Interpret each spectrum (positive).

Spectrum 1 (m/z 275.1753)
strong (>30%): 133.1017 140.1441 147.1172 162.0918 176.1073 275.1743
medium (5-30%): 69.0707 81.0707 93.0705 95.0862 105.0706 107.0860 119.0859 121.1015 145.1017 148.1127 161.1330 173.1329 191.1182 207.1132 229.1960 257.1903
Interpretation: Best ion formula, uncertain: C16H23N2O2+. Eluted at 751 s.
Peaks: m/z 69.0707 C5H9+; m/z 81.0707 C6H9+; m/z 93.0705 C7H9+; m/z 95.0862 C7H11+; m/z 105.0706 C8H9+; m/z 107.0860 C8H11+; m/z 119.0859 C9H11+; m/z 121.1015 C9H13+; m/z 133.1017 C10H13+; m/z 140.1441 C9H18N+; m/z 145.1017 C11H13+; m/z 147.1172 C11H15+; m/z 148.1127 C10H14N+; m/z 161.1330 C12H17+; m/z 162.0918 C10H12NO+; m/z 173.1329 C13H17+; m/z 176.1073 C11H14NO+ loss of C5H9NO; m/z 191.1182 C11H15N2O+ loss of C5H8O; m/z 207.1132 C11H15N2O2+ loss of C5H8; m/z 275.1743 C16H23N2O2+ precursor

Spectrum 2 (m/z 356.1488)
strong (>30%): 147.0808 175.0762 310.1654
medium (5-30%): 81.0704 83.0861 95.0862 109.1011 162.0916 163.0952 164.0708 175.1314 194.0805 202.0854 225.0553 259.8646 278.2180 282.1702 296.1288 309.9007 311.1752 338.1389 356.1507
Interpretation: Best ion formula, uncertain: C20H22NO5+. Eluted at 751 s.

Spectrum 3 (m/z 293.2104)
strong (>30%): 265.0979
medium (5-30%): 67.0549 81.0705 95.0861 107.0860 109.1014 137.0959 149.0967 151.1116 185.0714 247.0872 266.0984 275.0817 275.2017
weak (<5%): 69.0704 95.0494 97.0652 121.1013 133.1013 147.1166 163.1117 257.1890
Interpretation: Neutral losses: H2O to 275.2017. Small ions: 149.0967 C10H13O+, 109.1014 C8H13+, 107.0860 C8H11+, 95.0861 C7H11+, 81.0705 C6H9+, 67.0549 C5H7+. No confident formula. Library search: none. Eluted at 751 s.

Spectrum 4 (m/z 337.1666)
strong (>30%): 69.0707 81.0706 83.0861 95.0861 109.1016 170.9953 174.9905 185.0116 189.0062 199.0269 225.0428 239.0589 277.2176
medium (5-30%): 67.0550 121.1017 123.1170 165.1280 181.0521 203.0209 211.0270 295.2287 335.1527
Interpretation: Likely metal adduct ion. Eluted at 751 s.

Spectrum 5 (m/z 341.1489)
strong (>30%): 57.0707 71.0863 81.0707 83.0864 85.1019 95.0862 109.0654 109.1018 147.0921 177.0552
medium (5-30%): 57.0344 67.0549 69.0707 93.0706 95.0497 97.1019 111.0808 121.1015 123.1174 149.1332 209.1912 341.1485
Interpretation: Small ions: 149.1332 C11H17+, 147.0921 C9H11N2+, 123.1174 C9H15+, 121.1015 C9H13+, 111.0808 C7H11O+, 109.1018 C8H13+, 109.0654 C7H9O+, 97.1019 C7H13+, 95.0862 C7H11+, 95.0497 C6H7O+, 93.0706 C7H9+, 85.1019 C6H13+, 83.0864 C6H11+, 81.0707 C6H9+, 71.0863 C5H11+, 69.0707 C5H9+, 67.0549 C5H7+. No confident formula. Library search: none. Eluted at 751 s.

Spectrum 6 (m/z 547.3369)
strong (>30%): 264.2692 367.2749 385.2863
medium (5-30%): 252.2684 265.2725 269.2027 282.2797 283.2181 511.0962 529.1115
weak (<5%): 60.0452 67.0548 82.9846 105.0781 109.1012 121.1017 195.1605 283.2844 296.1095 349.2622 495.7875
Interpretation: Neutral losses: C6H10O5 to 385.2863, C6H12O6 to 367.2749. Formula candidates: C30H47N2O7+ 0.42. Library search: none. Eluted at 751 s.

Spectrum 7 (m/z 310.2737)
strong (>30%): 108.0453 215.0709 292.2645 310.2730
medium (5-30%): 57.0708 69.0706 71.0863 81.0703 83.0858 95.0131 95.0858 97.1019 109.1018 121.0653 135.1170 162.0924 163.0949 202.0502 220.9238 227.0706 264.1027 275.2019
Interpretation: The ion is C19H36NO2+. Eluted at 751 s.
Peaks: m/z 57.0708 C4H9+; m/z 69.0706 C5H9+; m/z 71.0863 C5H11+; m/z 81.0703 C6H9+; m/z 83.0858 C6H11+; m/z 95.0131 C5H3O2+; m/z 95.0858 C7H11+; m/z 97.1019 C7H13+; m/z 108.0453 C6H6NO+; m/z 109.1018 C8H13+; m/z 121.0653 C8H9O+; m/z 135.1170 C10H15+; m/z 292.2645 C19H34NO+ loss of H2O; m/z 310.2730 C19H36NO2+ precursor

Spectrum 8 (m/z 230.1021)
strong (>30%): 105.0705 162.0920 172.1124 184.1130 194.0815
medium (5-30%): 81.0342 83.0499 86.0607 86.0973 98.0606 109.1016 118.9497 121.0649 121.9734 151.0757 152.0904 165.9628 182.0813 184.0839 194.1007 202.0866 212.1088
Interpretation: The ion is C10H16NO5+. This scan alone may not settle the call. Eluted at 752 s.

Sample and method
Source given for the study: cereal vinegar sediment (food)
MS platform: Q Exactive HF-X
Method: positive mode, HSS T3, Q Exactive HF-X
Extract: 80% methanol
Material: cereal vinegar sediment
Dataset: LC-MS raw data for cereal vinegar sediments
Keywords: cereal vinegar sediment, LC-MS
